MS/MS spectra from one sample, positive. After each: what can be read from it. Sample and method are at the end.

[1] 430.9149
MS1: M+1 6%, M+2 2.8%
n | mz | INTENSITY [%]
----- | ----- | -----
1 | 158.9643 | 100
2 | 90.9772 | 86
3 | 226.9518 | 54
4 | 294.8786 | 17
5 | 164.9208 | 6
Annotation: Reads as salt cluster ion (C6H6O12Na7+). Confidence 0.84. Elutes at 33.0 min. Energy setting: 27.5.

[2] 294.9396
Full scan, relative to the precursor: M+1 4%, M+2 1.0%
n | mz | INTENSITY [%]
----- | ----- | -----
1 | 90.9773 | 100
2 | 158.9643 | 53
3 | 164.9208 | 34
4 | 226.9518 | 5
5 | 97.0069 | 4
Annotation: Reads as inorganic or metal-containing ion. Confidence 0.80. Elutes at 33.0 min. Energy setting: 27.5.

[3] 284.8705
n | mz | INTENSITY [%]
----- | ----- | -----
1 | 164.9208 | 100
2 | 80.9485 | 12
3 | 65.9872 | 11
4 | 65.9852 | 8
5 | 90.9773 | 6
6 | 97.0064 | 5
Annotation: Reads as inorganic or metal-containing ion. Confidence 0.80. The spectrum may be mixed. Elutes at 33.0 min. Energy setting: 27.5.

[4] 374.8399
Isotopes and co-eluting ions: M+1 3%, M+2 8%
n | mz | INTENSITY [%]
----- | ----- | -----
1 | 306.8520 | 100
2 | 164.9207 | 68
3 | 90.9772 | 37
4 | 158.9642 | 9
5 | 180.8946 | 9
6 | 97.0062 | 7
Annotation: Reads as inorganic or metal-containing ion. Confidence 0.80. Elutes at 33.0 min. Energy setting: 27.5.

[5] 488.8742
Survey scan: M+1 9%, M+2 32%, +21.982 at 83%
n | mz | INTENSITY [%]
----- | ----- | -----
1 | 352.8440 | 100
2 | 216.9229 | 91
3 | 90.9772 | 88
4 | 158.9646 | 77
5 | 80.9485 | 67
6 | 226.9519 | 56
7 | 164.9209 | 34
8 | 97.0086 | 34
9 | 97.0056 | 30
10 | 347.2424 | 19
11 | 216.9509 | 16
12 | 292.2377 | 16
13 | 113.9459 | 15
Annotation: Reads as inorganic or metal-containing ion. Confidence 0.80. Elutes at 33.0 min. Energy setting: 27.5.

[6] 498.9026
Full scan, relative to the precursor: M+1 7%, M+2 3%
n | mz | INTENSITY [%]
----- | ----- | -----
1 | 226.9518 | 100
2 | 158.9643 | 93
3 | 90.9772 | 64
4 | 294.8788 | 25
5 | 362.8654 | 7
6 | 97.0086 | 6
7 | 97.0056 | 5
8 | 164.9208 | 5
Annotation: Reads as inorganic or metal-containing ion. Confidence 0.80. Elutes at 33.0 min. Energy setting: 27.5.

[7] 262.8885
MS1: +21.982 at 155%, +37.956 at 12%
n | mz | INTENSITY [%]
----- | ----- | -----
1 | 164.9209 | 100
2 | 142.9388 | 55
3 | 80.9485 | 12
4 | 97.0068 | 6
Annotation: Reads as inorganic or metal-containing ion. Confidence 0.80. Elutes at 33.0 min. Energy setting: 27.5.

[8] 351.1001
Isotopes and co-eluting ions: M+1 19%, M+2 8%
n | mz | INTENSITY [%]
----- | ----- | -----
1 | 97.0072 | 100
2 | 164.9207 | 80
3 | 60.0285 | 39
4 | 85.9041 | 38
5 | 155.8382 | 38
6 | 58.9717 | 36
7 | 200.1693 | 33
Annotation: Ion formula probably C19H20KO4+. This ion alone may not settle the call. Some main peaks are unassigned, so the spectrum may be mixed. Elutes at 33.0 min. Energy setting: 27.5.

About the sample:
Sample origin: Homo sapiens
Instrument: Thermo Q Exactive Orbitrap
Run details: extract: ACN phase; method: ACN phase; reversed phase C18; positive mode; strain: TERT-hWA; material: Adipocyte spheroids; treatment: adipogenic differentiation cocktail; time: day 12
Study: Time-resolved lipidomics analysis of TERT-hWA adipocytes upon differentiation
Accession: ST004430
